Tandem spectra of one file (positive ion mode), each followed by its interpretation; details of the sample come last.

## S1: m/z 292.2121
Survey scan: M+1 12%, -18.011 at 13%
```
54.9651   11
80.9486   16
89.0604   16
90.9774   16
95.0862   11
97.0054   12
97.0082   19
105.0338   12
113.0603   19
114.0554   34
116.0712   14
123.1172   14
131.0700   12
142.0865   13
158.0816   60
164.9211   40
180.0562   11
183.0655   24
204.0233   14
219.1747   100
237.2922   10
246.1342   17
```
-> Ion formula C14H30NO5+; adduct and structure open. This ion alone may not settle the call. Some main peaks are unassigned, so the spectrum may be mixed. Observed at 0.9 min. Energy setting: 27.5.

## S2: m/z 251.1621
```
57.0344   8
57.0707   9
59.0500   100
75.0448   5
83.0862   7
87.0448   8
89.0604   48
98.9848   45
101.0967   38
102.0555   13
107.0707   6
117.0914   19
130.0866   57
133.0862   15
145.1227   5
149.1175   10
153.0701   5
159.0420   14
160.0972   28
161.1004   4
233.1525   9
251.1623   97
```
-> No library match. Formula: undetermined. By mass alone: 160.0972 C7H14NO3+, 149.1175 C7H17O3+, 145.1227 C8H17O2+, 133.0862 C6H13O3+, 130.0866 C6H12NO2+, 117.0914 C6H13O2+, 107.0707 C4H11O3+, 102.0555 C4H8NO2+, 101.0967 C6H13O+, 89.0604 C4H9O2+, 87.0448 C4H7O2+, 83.0862 C6H11+, 57.0707 C4H9+. The spectrum may be mixed. Observed at 1.0 min. Energy setting: 27.5.

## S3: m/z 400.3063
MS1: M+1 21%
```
73.0292   9 "C3H5O2+"
74.0973   6 "C4H12N+"
80.9486   29
82.9456   12
87.0448   10 "C4H7O2+"
89.0240   23 "C3H5O3+"
89.0603   7
90.9774   11
97.0066   30
103.0759   8 "C5H11O2+"
107.0861   30 "C8H11+"
113.0973   6 "C7H13O+"
117.0550   53 "C5H9O3+"
123.1172   100 "C9H15+"
131.0706   25 "C6H11O3+"
133.0865   7
151.1120   27 "C10H15O+"
161.1324   6 "C12H17+"
169.1228   64 "C10H17O2+"
310.3624   6
314.9131   6
383.8820   7
```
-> Ion formula probably C22H42NO5+. Observed at 1.0 min. Energy setting: 27.5.

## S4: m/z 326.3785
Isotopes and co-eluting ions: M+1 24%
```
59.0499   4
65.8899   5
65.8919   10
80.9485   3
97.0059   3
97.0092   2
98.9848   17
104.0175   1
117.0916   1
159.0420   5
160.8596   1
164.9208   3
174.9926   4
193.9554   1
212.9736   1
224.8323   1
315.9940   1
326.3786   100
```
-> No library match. Formula: undetermined. By mass alone: 117.0916 C6H13O2+, 59.0499 C3H7O+. Observed at 0.4 min. Energy setting: 27.5.

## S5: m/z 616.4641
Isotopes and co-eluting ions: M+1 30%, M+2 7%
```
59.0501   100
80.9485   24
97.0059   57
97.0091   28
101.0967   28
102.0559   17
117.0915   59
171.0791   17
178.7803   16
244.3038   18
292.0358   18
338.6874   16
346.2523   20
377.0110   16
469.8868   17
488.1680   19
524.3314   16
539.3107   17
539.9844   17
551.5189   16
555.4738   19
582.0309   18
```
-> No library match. Formula: undetermined. By mass alone: 117.0915 C6H13O2+, 102.0559 C4H8NO2+, 101.0967 C6H13O+. Observed at 1.1 min. Energy setting: 27.5.

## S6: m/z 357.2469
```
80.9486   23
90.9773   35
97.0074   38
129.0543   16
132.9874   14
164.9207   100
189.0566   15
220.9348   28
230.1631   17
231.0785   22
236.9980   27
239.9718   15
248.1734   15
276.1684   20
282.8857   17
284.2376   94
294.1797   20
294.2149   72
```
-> Ion formula C19H34NO5+; adduct and structure open. What was isolated is the M+1 isotope of that ion. The spectrum may be mixed. Observed at 1.4 min. Energy setting: 27.5.

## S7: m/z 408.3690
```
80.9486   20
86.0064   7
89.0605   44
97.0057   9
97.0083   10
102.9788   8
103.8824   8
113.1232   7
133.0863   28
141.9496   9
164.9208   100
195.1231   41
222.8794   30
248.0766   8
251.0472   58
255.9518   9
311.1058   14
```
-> Ion formula probably C22H50NO5+. The call may need more than this one scan. Some main peaks are unassigned, so the spectrum may be mixed. The spectrum may be mixed. Observed at 1.2 min. Energy setting: 27.5.

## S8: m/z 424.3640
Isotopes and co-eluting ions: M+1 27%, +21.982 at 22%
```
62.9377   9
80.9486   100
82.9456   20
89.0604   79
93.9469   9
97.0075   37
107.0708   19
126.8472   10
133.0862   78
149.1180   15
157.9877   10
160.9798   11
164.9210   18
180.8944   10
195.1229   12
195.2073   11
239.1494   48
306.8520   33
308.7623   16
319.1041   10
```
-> Ion formula C22H50NO6+; adduct and structure open. Some main peaks are unassigned, so the spectrum may be mixed. Observed at 1.1 min. Energy setting: 27.5.

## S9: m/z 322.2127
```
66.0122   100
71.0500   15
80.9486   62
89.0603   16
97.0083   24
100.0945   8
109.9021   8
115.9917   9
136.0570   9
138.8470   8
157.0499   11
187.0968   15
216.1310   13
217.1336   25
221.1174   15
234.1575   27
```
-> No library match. Formula: undetermined. By mass alone: 89.0603 C4H9O2+, 71.0500 C4H7O+. The spectrum may be mixed. Observed at 1.5 min. Energy setting: 27.5.

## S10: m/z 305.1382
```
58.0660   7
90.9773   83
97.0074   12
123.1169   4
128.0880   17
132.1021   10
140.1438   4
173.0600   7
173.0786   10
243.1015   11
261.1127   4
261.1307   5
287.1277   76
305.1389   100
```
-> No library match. Formula: undetermined. Neutral losses: H2O to 287.1277. By mass alone: 132.1021 C6H14NO2+, 123.1169 C9H15+, 58.0660 C3H8N+. The spectrum may be mixed. Observed at 0.8 min. Energy setting: 27.5.

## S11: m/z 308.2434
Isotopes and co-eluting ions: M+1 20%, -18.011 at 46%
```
58.0660   26
81.0706   16 "C6H9+"
85.1019   24 "C6H13+"
89.0604   48 "C4H9O2+"
93.0706   36 "C7H9+"
97.0087   20
99.0810   68 "C6H11O+"
101.0603   100 "C5H9O2+"
114.0554   49
128.0882   65
129.0914   22
132.0659   66
133.0864   15 "C6H13O3+"
147.1019   39 "C7H15O3+"
151.0968   46 "C6H15O4+"
157.0497   14
158.0622   43
159.1020   32 "C8H15O3+"
160.0970   90 "C7H14NO3+"
164.9210   50
204.1042   38
269.0299   15
```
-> Ion formula probably C15H34NO5+. Observed at 0.9 min. Energy setting: 27.5.

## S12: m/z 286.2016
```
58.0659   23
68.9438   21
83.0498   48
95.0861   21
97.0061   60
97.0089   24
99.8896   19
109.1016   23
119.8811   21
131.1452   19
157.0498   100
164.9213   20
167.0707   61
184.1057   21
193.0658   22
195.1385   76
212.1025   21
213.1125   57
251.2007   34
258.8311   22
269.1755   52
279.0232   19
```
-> Ion formula C15H28NO4+; adduct and structure open. The spectrum may be mixed. Observed at 1.2 min. Energy setting: 27.5.

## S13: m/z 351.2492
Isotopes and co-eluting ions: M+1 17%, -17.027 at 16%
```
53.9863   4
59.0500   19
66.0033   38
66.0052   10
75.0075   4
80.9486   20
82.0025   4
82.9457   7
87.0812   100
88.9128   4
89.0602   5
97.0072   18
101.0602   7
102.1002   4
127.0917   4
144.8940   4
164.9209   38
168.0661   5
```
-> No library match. Formula: undetermined. By mass alone: 101.0602 C5H9O2+, 89.0602 C4H9O2+, 87.0812 C5H11O+, 59.0500 C3H7O+. Observed at 1.2 min. Energy setting: 27.5.

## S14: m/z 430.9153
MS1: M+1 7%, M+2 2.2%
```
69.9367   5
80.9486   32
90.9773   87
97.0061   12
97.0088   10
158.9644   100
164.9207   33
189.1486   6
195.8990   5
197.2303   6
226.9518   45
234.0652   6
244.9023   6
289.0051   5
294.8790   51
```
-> Reads as salt cluster ion (C6H6O12Na7+). Observed at 0.1 min. Energy setting: 27.5.

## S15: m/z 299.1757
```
51.9134   4
57.0708   22 "C4H9+"
60.0291   4
63.0626   3
66.0101   42 "C4H2O+•"
97.0059   10
100.0761   8 "C5H10NO+"
164.9209   12
179.1438   5 "C12H19O+"
180.8949   8
183.0921   44 "C12H11N2+"
210.0792   5
211.0870   100 "C13H11N2O+ (C5H12O lost)"
253.1336   21 "C16H17N2O+ (C2H6O lost)"
272.9631   4
281.1761   6
```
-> Ion formula probably C18H23N2O2+. The spectrum may be mixed. Observed at 1.3 min. Energy setting: 27.5.

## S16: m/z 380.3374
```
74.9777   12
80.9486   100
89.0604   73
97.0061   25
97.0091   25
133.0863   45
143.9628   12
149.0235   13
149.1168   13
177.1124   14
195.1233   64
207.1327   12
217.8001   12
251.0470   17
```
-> Ion formula C20H46NO5+; adduct and structure open. The spectrum may be mixed. Observed at 0.7 min. Energy setting: 27.5.

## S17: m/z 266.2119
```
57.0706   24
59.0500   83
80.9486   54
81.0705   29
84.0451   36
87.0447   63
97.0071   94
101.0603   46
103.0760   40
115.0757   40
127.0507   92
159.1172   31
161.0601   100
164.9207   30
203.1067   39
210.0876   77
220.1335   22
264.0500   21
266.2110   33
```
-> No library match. Formula: undetermined. By mass alone: 115.0757 C6H11O2+, 103.0760 C5H11O2+, 101.0603 C5H9O2+, 87.0447 C4H7O2+, 84.0451 C4H6NO+, 81.0705 C6H9+, 59.0500 C3H7O+, 57.0706 C4H9+. The spectrum may be mixed. Observed at 1.5 min. Energy setting: 27.5.

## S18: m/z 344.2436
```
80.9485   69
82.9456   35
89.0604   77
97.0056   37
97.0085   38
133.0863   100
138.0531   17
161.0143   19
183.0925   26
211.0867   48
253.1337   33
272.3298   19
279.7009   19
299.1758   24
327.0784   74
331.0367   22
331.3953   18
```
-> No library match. Formula: undetermined. By mass alone: 133.0863 C6H13O3+, 89.0604 C4H9O2+. The spectrum may be mixed. Observed at 1.4 min. Energy setting: 27.5.

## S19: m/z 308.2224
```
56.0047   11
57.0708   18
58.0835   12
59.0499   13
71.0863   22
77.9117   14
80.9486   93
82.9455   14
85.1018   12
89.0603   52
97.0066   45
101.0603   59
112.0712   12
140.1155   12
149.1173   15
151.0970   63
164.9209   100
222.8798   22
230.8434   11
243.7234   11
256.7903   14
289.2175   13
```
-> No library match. Formula: undetermined. By mass alone: 149.1173 C7H17O3+, 101.0603 C5H9O2+, 89.0603 C4H9O2+, 85.1018 C6H13+, 71.0863 C5H11+, 59.0499 C3H7O+. The spectrum may be mixed. Observed at 1.5 min. Energy setting: 27.5.

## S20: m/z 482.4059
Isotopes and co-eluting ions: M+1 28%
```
71.0863   11 "C5H11+"
80.9486   32
82.9456   9
85.1019   9 "C6H13+"
87.0811   7 "C5H11O+"
89.0604   100
97.0060   13
127.1179   6
133.0863   91
149.1175   9 "C7H17O3+"
177.1125   26
183.1750   15 "C12H23O+"
239.1501   7 "C10H23O6+"
283.1756   35 "C12H27O7+"
291.2361   7
306.7640   10
306.8517   21
348.1343   6
```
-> Ion C25H56NO7+, likely [M+NH4]+ of C25H52O7; structure open. Class: Organooxygen compounds. Observed at 1.1 min. Energy setting: 27.5.
Candidates for C25H52O7 [M+NH4]+, with the chance of each: CCCCCCCCCCCCCOCCOCCOCCOCCOCCOCCO (27%); CCCCCCCCCCCC(C)OCCOCCOCCOCCOCCOCCO (in silico) (8%); something else (65%)

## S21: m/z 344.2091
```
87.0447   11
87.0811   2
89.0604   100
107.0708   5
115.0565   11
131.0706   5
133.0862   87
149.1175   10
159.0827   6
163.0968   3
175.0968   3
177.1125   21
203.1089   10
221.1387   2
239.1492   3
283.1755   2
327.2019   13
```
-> Ion C14H32NO8+, likely [M+NH4]+ of C14H28O8; structure open. What was isolated is the M+2 isotope of that ion. The spectrum may be mixed. Observed at 0.8 min. Energy setting: 27.5.

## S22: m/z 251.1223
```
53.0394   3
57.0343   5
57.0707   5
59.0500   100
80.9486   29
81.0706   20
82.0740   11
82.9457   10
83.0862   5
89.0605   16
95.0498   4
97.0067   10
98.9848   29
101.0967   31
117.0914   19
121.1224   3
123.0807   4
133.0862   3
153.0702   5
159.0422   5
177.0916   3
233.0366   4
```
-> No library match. Formula: undetermined. By mass alone: 117.0914 C6H13O2+, 81.0706 C6H9+, 57.0343 C3H5O+. The spectrum may be mixed. Observed at 1.2 min. Energy setting: 27.5.

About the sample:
Source: Homo sapiens
Acquired on: Thermo Q Exactive Orbitrap
Preparation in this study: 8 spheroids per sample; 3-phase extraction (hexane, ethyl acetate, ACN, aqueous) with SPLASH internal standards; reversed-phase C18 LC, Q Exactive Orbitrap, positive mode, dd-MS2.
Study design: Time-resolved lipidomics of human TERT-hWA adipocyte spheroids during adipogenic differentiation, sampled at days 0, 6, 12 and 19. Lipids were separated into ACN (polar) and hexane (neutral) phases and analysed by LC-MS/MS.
Run details: material: Adipocyte spheroids; extract: hexane phase; method: hexane phase; reversed phase C18; positive mode; time: day 19; treatment: adipogenic differentiation cocktail; strain: TERT-hWA
Title: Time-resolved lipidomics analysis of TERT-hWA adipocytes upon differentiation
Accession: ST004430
